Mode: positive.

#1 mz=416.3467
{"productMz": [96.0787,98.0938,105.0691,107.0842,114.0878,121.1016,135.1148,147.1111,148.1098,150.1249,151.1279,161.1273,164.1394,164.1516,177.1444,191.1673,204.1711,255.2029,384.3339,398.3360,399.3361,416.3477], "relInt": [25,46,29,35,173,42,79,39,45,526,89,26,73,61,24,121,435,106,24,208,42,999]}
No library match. No formula scored well. Neutral losses: H2O to 398.3360. Low-mass fragments fit 147.1111 C6H15N2O2+, 121.1016 C9H13+. Retention time: 120 s.

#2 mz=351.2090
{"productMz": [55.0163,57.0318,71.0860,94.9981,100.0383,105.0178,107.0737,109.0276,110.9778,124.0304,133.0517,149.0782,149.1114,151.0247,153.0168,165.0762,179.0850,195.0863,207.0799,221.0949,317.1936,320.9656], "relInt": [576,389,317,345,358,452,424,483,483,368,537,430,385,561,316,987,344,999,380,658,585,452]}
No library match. No formula scored well. Low-mass fragments fit 105.0178 C3H5O4+, 71.0860 C5H11+, 57.0318 C3H5O+, 55.0163 C3H3O+. Retention time: 108 s.

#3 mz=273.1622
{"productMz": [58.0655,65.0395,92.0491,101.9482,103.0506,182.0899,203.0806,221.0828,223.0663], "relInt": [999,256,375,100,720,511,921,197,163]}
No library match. No formula scored well. Low-mass fragments fit 65.0395 C5H5+, 58.0655 C3H8N+. Retention time: 75 s.

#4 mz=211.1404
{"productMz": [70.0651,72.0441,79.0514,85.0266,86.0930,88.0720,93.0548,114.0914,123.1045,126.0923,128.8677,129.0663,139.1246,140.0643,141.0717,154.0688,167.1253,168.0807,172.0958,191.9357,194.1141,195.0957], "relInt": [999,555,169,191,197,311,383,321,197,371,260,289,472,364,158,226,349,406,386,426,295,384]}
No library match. No formula scored well. Neutral losses: NH3 to 194.1141. Low-mass fragments fit 72.0441 C3H6NO+, 70.0651 C4H8N+. Retention time: 74 s.

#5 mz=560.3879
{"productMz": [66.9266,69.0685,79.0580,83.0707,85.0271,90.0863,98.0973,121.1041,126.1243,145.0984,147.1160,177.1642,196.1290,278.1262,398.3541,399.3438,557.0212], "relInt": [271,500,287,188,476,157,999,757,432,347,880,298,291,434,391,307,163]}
Composition C33H54NO6+; not identified further. This scan alone may not settle the call. (p = 0.95). Retention time: 89 s.
Fragment ions: m/z 69.0685 C5H9+ | m/z 85.0271 C4H5O2+ | m/z 98.0973 C6H12N+ | m/z 147.1160 C11H15+ | m/z 177.1642 C13H21+ | m/z 399.3438 C24H47O4+ (loss of C9H7NO2)
Possible structures (probability): gamma-Chaconine, CC1CCC2C(C)C3C(CC4C5CC=C6CC(OC7OC(CO)C(O)C(O)C7O)CCC6(C)C5CCC43C)N2C1 as [M+H]+: 11% | Capsicastrine, CC1CCC(C(C)C2C(O)CC3C4CC=C5CC(OC6OC(CO)C(O)C(O)C6O)CCC5(C)C4CCC32C)NC1 as [M+H-H2O]+: 6% | none of these: 83%

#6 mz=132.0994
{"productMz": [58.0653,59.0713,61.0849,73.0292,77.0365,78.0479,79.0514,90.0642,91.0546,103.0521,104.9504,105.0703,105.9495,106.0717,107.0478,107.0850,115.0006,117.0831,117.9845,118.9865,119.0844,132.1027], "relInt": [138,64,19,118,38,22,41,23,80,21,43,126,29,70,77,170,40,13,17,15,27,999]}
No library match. No formula scored well. Low-mass fragments fit 58.0653 C3H8N+. Retention time: 77 s.

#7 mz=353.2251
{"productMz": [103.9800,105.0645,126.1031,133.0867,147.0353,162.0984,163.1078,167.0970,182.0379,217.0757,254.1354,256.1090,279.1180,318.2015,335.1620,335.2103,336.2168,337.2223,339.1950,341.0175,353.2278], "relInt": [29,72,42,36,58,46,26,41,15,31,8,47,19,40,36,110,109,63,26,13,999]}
Tentative composition C18H34NaO5+. This scan alone may not settle the call. Retention time: 114 s.

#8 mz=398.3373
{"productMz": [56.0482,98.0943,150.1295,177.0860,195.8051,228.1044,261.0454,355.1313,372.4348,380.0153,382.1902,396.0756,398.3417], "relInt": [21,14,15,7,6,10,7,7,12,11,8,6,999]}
Composition C27H44NO+; not identified further. This scan alone may not settle the call. Retention time: 118 s.

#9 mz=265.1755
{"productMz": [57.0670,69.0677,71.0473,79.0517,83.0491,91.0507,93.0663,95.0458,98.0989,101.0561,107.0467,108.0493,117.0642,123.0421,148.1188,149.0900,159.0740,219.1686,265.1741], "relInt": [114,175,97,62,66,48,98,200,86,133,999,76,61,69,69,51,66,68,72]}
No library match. No formula scored well. Low-mass fragments fit 149.0900 C5H13N2O3+, 117.0642 C4H9N2O2+. Retention time: 121 s.

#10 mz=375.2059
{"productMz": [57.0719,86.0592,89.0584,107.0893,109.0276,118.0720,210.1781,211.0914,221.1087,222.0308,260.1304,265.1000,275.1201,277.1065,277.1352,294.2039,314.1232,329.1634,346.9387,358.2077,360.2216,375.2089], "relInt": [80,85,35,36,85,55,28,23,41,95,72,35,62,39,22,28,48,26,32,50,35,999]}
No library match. No formula scored well. Neutral losses: C2H6O to 329.1634. Low-mass fragments fit 89.0584 C4H9O2+, 86.0592 C4H8NO+. Retention time: 104 s.

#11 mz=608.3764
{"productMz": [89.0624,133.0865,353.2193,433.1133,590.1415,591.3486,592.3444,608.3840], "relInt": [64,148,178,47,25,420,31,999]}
Composition C26H58NO14+; not identified further. This scan alone may not settle the call. Retention time: 70 s.

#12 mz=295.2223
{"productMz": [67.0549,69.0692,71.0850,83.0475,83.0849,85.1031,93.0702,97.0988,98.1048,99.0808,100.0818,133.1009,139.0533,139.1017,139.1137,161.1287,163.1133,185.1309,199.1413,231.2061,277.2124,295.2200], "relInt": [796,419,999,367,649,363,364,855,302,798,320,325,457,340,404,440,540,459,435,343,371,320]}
Composition C18H31O3+; not identified further. This scan alone may not settle the call. Retention time: 113 s.

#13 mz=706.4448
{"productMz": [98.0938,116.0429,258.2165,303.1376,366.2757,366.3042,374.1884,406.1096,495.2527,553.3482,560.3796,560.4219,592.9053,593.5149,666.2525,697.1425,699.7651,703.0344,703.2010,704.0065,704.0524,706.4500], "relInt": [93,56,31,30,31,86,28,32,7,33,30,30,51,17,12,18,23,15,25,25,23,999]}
Tentative composition C39H64NO10+. This scan alone may not settle the call. Retention time: 89 s.

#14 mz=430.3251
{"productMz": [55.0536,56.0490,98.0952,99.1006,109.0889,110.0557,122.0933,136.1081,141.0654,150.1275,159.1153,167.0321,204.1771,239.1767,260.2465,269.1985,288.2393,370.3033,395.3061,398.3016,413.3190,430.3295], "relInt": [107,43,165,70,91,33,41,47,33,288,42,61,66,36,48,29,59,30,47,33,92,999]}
Tentative composition C27H44NO3+. This scan alone may not settle the call. (p = 0.74). Retention time: 99 s.
Fragment ions: m/z 55.0536 C4H7+ | m/z 56.0490 C3H6N+ | m/z 98.0952 C6H12N+ | m/z 150.1275 C10H16N+ | m/z 159.1153 C12H15+ | m/z 239.1767 C18H23+ (loss of C9H21NO3) | m/z 398.3016 C26H40NO2+ (loss of CH4O) | m/z 430.3295 precursor

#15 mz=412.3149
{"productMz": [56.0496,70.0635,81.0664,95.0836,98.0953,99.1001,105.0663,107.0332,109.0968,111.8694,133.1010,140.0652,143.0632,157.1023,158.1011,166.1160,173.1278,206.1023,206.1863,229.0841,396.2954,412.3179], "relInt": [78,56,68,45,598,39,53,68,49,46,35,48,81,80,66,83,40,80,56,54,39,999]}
Tentative composition C27H42NO2+. This scan alone may not settle the call. (p = 0.87). Retention time: 97 s.
Fragment ions: m/z 56.0496 C3H6N+ | m/z 70.0635 C4H8N+ | m/z 95.0836 C7H11+ | m/z 98.0953 C6H12N+ | m/z 133.1010 C10H13+ | m/z 157.1023 C12H13+ | m/z 412.3179 precursor

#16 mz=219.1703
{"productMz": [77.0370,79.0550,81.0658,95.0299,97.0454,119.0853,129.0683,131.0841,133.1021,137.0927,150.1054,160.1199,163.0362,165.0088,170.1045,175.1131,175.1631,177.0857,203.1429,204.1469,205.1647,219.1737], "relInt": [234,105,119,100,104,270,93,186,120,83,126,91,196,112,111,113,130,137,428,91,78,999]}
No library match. No formula scored well. Retention time: 107 s.

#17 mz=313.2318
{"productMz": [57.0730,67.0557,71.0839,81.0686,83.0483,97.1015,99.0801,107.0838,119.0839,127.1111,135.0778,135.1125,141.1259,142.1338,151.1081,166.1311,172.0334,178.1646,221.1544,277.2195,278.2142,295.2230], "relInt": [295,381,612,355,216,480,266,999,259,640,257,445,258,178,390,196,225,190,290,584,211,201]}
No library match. No formula scored well. Neutral losses: H2O to 295.2230. Low-mass fragments fit 97.1015 C7H13+, 71.0839 C5H11+. Retention time: 113 s.

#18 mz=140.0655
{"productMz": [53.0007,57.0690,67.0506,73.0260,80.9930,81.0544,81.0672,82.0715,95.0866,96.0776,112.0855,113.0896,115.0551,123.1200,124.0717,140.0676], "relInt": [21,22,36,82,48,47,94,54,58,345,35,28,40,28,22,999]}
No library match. No formula scored well. Neutral losses: C3H9N to 80.9930. Low-mass fragments fit 95.0866 C7H11+, 57.0690 C4H9+. Retention time: 105 s.

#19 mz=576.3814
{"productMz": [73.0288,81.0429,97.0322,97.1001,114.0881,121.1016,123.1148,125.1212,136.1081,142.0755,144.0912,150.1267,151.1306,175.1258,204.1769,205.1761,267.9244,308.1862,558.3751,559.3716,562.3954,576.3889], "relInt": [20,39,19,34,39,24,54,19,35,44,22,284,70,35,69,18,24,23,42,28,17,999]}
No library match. No formula scored well. Neutral losses: H2O to 558.3751. Low-mass fragments fit 121.1016 C9H13+, 97.1001 C7H13+, 73.0288 C3H5O2+. Retention time: 93 s.

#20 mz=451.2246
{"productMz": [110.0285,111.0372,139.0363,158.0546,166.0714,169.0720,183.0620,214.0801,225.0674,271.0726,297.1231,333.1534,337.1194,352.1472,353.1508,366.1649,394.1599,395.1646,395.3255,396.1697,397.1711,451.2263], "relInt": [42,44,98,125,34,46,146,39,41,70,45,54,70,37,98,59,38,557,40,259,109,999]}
Tentative composition C22H36NaO8+. This ion alone may not settle the call. (p = 0.78). Retention time: 110 s.
Fragment ions: m/z 139.0363 C5H8NaO3+ | m/z 183.0620 C7H12NaO4+ | m/z 395.1646 C18H28NaO8+ (loss of C4H8) | m/z 451.2263 precursor

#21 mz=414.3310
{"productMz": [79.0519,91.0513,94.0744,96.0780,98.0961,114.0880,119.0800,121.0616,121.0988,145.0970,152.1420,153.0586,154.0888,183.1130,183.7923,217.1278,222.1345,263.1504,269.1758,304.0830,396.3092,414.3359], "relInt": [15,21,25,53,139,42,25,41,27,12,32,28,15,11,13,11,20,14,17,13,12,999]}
Tentative composition C27H44NO2+. This scan alone may not settle the call. Retention time: 97 s.

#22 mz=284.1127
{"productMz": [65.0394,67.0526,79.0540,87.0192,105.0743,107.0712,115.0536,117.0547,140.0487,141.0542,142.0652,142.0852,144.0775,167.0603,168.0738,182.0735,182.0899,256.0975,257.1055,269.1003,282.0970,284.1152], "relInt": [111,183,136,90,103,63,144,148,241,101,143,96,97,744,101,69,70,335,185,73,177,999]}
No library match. No formula scored well. Low-mass fragments fit 142.0652 C10H8N+, 65.0394 C5H5+. Retention time: 96 s.

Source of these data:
Source: Antarctic bacteria
MS platform: Agilent QTOF
Treatment: untreated control
Medium: ISP4
Study: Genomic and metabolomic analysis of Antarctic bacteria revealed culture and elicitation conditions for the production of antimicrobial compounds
